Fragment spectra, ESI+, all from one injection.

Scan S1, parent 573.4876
strong (>30%): 573.487 [C37H65O4+ precursor]
medium (5-30%): 239.237 [C16H31O+] 135.117 [C10H15+] 123.117 [C9H15+] 121.101 [C9H13+] 109.102 [C8H13+] 97.101 [C7H13+] 95.086 [C7H11+] 93.070 [C7H9+] 85.102 [C6H13+] 83.086 [C6H11+] 81.070 [C6H9+]
weak (<5%): 493.860 423.735 357.869 335.302 317.246 252.957 149.132 [C11H17+] 147.117 [C11H15+] 137.132 [C10H17+] 125.991 111.117 [C8H15+] 107.085 [C8H11+]
What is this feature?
Best ion formula, uncertain: C37H65O4+. It comes off at 7.2 min.

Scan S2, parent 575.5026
strong (>30%): 575.502 [C37H67O4+ precursor] 95.086 [C7H11+] 81.071 [C6H9+]
medium (5-30%): 401.145 343.660 297.681 292.219 [C22H28+•] 239.237 [C16H31O+] 236.868 223.093 161.133 [C12H17+] 136.883 123.116 [C9H15+] 109.101 [C8H13+] 107.086 [C8H11+] 105.071 [C8H9+] 98.105 98.099 97.102 [C7H13+] 94.895 85.102 [C6H13+] 83.086 [C6H11+] 71.086 [C5H11+] 69.070 [C5H9+] 67.055 [C5H7+] 57.071 [C4H9+]
Annotation?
C37H67O4+; most likely C37H68O5 as [M+H-H2O]+. No structure assigned. Class: Glycerolipids. Confidence 0.90. It comes off at 7.2 min.

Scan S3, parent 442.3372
strong (>30%): 117.091 [C6H13O2+] 59.050 [C3H7O+]
medium (5-30%): 233.174 [C12H25O4+] 175.133 [C9H19O3+] 57.034 [C3H5O+]
weak (<5%): 115.076 [C6H11O2+]
Which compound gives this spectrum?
[M+NH4]+ of C21H44O8, probably PPG (7), CC(O)COC(C)COC(C)COC(C)COC(C)COC(C)COC(C)CO. Class: Organooxygen compounds. Confidence 0.86. It comes off at 6.2 min.
Chance of each structure for C21H44O8 [M+NH4]+: PPG (7), CC(O)COC(C)COC(C)COC(C)COC(C)COC(C)COC(C)CO, p=0.86; CC(O)COCC(C)OCC(C)OCC(C)OCC(C)OCC(C)OCC(C)O, p=0.03; none of these, p=0.11

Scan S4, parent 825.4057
strong (>30%): 825.405 [C46H57N4O10+ precursor] 556.280 [C33H38N3O5+]
medium (5-30%): 765.388 [C44H53N4O8+ loss of C2H4O2] 720.647 672.693 496.263 436.259 [C26H34N3O3+] 341.186 [C20H25N2O3+] 162.821 158.148 115.050 [C4H7N2O2+] 82.879
Best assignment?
[M+H]+ of C46H56N4O10; best candidate, uncertain: CCC(=O)CC1CN(C=O)CCc2c([nH]c3ccccc23)C(C(=O)OC)(c2cc3c(cc2OC)N(C)C2C(O)(C(=O)OC)C(OC(C)=O)C4(CC)C=CCN5CCC32C54)C1. Confidence 0.51. It comes off at 6.4 min.
Chance of each structure for C46H56N4O10 [M+H]+: CCC(=O)CC1CN(C=O)CCc2c([nH]c3ccccc23)C(C(=O)OC)(c2cc3c(cc2OC)N(C)C2C(O)(C(=O)OC)C(OC(C)=O)C4(CC)C=CCN5CCC32C54)C1, p=0.51; CCC12C[N+]3([O-])CCc4c([nH]c5ccccc45)C(OC(C)=O)(c4cc5c(cc4OC)N(C)C4C(O)(C(=O)OC)C(OC(C)=O)C6(CC)C=CCN7CCC54C76)CC(C3)C1O2, p=0.06; Vincristine, CCC1(O)CC2CN(CCc3c([nH]c4ccccc34)C(C(=O)OC)(c3cc4c(cc3OC)N(C=O)C3C(O)(C(=O)OC)C(OC(C)=O)C5(CC)C=CCN6CCC43C65)C2)C1, p=0.04; CCC1(O)CC2CN(CCc3c([nH]c4ccccc34)C(C(=O)OC)(c3ccc4c(c3OC)N(C=O)C3C(O)(C(=O)OC)C(OC(C)=O)C5(CC)C=CCN6CCC43C65)C2)C1, p=0.04; none of these, p=0.35

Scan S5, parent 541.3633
strong (>30%): 541.363 [C32H49N2O5+ precursor]
medium (5-30%): 469.305 395.234 [C24H31N2O3+ loss of C8H18O2] 363.206 266.211 [C16H28NO2+] 194.153 [C12H20NO+] 192.138 [C12H18NO+]
weak (<5%): 424.871 335.212 [C22H27N2O+] 254.117 252.101 140.162 74.902
Annotation?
Best ion formula, uncertain: C32H49N2O5+. Confidence 0.51. It comes off at 7.1 min.

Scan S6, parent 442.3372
strong (>30%): 117.091 [C6H13O2+] 59.050 [C3H7O+]
medium (5-30%): 425.308 175.133 [C9H19O3+] 115.076 [C6H11O2+] 57.034 [C3H5O+]
weak (<5%): 233.174 [C12H25O4+]
Which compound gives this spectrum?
[M+NH4]+ of C21H44O8, probably PPG (7), CC(O)COC(C)COC(C)COC(C)COC(C)COC(C)COC(C)CO. Class: Organooxygen compounds. Confidence 0.86. It comes off at 6.2 min.
Chance of each structure for C21H44O8 [M+NH4]+: PPG (7), CC(O)COC(C)COC(C)COC(C)COC(C)COC(C)COC(C)CO, p=0.86; CC(O)COCC(C)OCC(C)OCC(C)OCC(C)OCC(C)OCC(C)O, p=0.03; none of these, p=0.11

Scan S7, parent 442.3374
strong (>30%): 117.091 [C6H13O2+] 59.050 [C3H7O+]
medium (5-30%): 425.308 233.176 [C12H25O4+] 175.133 [C9H19O3+] 101.097 [C6H13O+] 57.034 [C3H5O+]
weak (<5%): 115.076 [C6H11O2+] 99.081 [C6H11O+]
Which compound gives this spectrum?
[M+NH4]+ of C21H44O8, probably PPG (7), CC(O)COC(C)COC(C)COC(C)COC(C)COC(C)COC(C)CO. Class: Organooxygen compounds. Confidence 0.86. It comes off at 6.2 min.
Chance of each structure for C21H44O8 [M+NH4]+: PPG (7), CC(O)COC(C)COC(C)COC(C)COC(C)COC(C)COC(C)CO, p=0.86; CC(O)COCC(C)OCC(C)OCC(C)OCC(C)OCC(C)OCC(C)O, p=0.03; none of these, p=0.11

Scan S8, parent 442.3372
strong (>30%): 117.091 [C6H13O2+] 59.050 [C3H7O+]
medium (5-30%): 425.311 [C21H45O8+ loss of NH3] 233.174 175.133 [C9H19O3+] 57.034 [C3H5O+]
Which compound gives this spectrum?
[M+NH4]+ of C21H44O8, probably PPG (7), CC(O)COC(C)COC(C)COC(C)COC(C)COC(C)COC(C)CO. Class: Organooxygen compounds. Confidence 0.86. It comes off at 6.2 min.
Chance of each structure for C21H44O8 [M+NH4]+: PPG (7), CC(O)COC(C)COC(C)COC(C)COC(C)COC(C)COC(C)CO, p=0.86; CC(O)COCC(C)OCC(C)OCC(C)OCC(C)OCC(C)OCC(C)O, p=0.03; none of these, p=0.11

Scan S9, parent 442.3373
strong (>30%): 117.091 [C6H13O2+] 59.050 [C3H7O+]
medium (5-30%): 233.174 [C12H25O4+] 175.133 [C9H19O3+] 115.076 [C6H11O2+] 57.034 [C3H5O+]
weak (<5%): 425.311 [C21H45O8+ loss of NH3]
Annotation?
[M+NH4]+ of C21H44O8, probably PPG (7), CC(O)COC(C)COC(C)COC(C)COC(C)COC(C)COC(C)CO. Class: Organooxygen compounds. Confidence 0.86. It comes off at 6.2 min.
Chance of each structure for C21H44O8 [M+NH4]+: PPG (7), CC(O)COC(C)COC(C)COC(C)COC(C)COC(C)COC(C)CO, p=0.86; CC(O)COCC(C)OCC(C)OCC(C)OCC(C)OCC(C)OCC(C)O, p=0.03; none of these, p=0.11

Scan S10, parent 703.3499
strong (>30%): 703.347 [C42H47N4O6+ precursor] 144.081 [C10H10N+]
medium (5-30%): 686.318 670.817 628.075 515.250 404.186 [C25H26NO4+] 377.900 255.149 [C16H19N2O+] 54.972
What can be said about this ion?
C42H47N4O6+; most likely C42H46N4O6 as [M+H]+. No structure assigned. A better scan would help confirm this. Confidence 0.80. It comes off at 6.2 min.
Chance of each structure for C42H46N4O6 [M+H]+: CCC12C=CCN3CCC4(C(=C(C(=O)OC)C1)Nc1cc(O)c(C5C6OC6C67CCC8(Nc9ccccc9C89CCN5C69)C(C(=O)OC)C7)cc14)C32, p=0.07; Melosuavine E, CCC12C=CCN3CCC4(C(=Nc5cc(O)c(C6C=CC7(CC)CC(C(=O)OC)C8=Nc9c(O)cccc9C89CCN6C79)cc54)C(C(=O)OC)C1)C32, p=0.05; CCC12CC(C(=O)OC)=C3Nc4ccccc4C34CCN(C(c3ccc5c(c3)C36CCN7CC=CC8(CC3(C(=O)OC)C(O)(N5)C8C)C76)C3OC31)C42, p=0.03; none of these, p=0.85

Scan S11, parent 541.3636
strong (>30%): 541.363 [C32H49N2O5+ precursor] 467.291 [C28H39N2O4+ loss of C4H10O] 264.195 [C16H26NO2+]
medium (5-30%): 469.305 449.281 439.298 435.264 395.232 [C24H31N2O3+ loss of C8H18O2] 363.206 309.166 292.134 [C19H18NO2+] 268.228 [C16H30NO2+] 266.211 [C16H28NO2+] 264.221 254.118 [C16H16NO2+] 252.102 [C16H14NO2+] 250.217 [C16H28NO+] 240.104 205.049 194.154 [C12H20NO+] 192.138 [C12H18NO+] 184.170 [C11H22NO+] 126.128 [C8H16N+] 57.071 [C4H9+]
weak (<5%): 170.867 139.075 [C8H11O2+] 125.961 63.054
Best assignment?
Best ion formula, uncertain: C32H49N2O5+. Confidence 0.88. It comes off at 7.2 min.

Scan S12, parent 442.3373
strong (>30%): 117.091 [C6H13O2+] 59.050 [C3H7O+]
medium (5-30%): 425.310 175.132 [C9H19O3+] 57.034 [C3H5O+]
weak (<5%): 233.174 [C12H25O4+] 115.075 [C6H11O2+]
What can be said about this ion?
[M+NH4]+ of C21H44O8, probably PPG (7), CC(O)COC(C)COC(C)COC(C)COC(C)COC(C)COC(C)CO. Class: Organooxygen compounds. Confidence 0.86. It comes off at 6.2 min.
Chance of each structure for C21H44O8 [M+NH4]+: PPG (7), CC(O)COC(C)COC(C)COC(C)COC(C)COC(C)COC(C)CO, p=0.86; CC(O)COCC(C)OCC(C)OCC(C)OCC(C)OCC(C)OCC(C)O, p=0.03; none of these, p=0.11

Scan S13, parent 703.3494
strong (>30%): 703.348 [C42H47N4O6+ precursor] 255.148 144.081 [C10H10N+]
medium (5-30%): 568.906 515.249 506.209 404.186 [C25H26NO4+] 383.960 286.768 213.161 208.836 90.980 85.976 80.964
Annotation?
C42H47N4O6+; most likely C42H46N4O6 as [M+H]+. No structure assigned. A better scan would help confirm this. Confidence 0.81. It comes off at 6.2 min.
Chance of each structure for C42H46N4O6 [M+H]+: CCC12C=CCN3CCC4(C(=C(C(=O)OC)C1)Nc1cc(O)c(C5C6OC6C67CCC8(Nc9ccccc9C89CCN5C69)C(C(=O)OC)C7)cc14)C32, p=0.07; Melosuavine E, CCC12C=CCN3CCC4(C(=Nc5cc(O)c(C6C=CC7(CC)CC(C(=O)OC)C8=Nc9c(O)cccc9C89CCN6C79)cc54)C(C(=O)OC)C1)C32, p=0.05; CCC12CC(C(=O)OC)=C3Nc4ccccc4C34CCN(C(c3ccc5c(c3)C36CCN7CC=CC8(CC3(C(=O)OC)C(O)(N5)C8C)C76)C3OC31)C42, p=0.03; none of these, p=0.85

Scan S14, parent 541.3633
strong (>30%): 541.363 [C32H49N2O5+ precursor]
medium (5-30%): 469.306 [C28H41N2O4+ loss of C4H8O] 395.231 363.203 266.211 [C16H28NO2+] 254.118 [C16H16NO2+] 252.101 194.154 [C12H20NO+] 192.138 [C12H18NO+]
weak (<5%): 250.058 [C11H10N2O5+•] 139.075 [C8H11O2+] 104.958
What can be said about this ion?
Best ion formula, uncertain: C32H49N2O5+. Confidence 0.51. It comes off at 7.1 min.

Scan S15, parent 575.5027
strong (>30%): 575.502 [C37H67O4+ precursor] 109.101 [C8H13+] 95.086 [C7H11+] 81.070 [C6H9+]
medium (5-30%): 473.043 273.071 175.932 161.132 [C12H17+] 123.117 [C9H15+] 123.000 121.101 [C9H13+] 97.102 [C7H13+] 85.102 [C6H13+] 83.086 [C6H11+] 71.086 [C5H11+] 69.071 [C5H9+] 67.055 [C5H7+] 57.071 [C4H9+] 55.055 [C4H7+]
weak (<5%): 57.064
Identity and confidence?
C37H67O4+; most likely C37H68O5 as [M+H-H2O]+. No structure assigned. Confidence 0.80. It comes off at 7.2 min.

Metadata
Species: Catharanthus
MS platform: Orbitrap Fusion
Sample: setting: botanical garden, adult live plants; material: flower
Project: UM Matthaei botanical garden & Herbarium
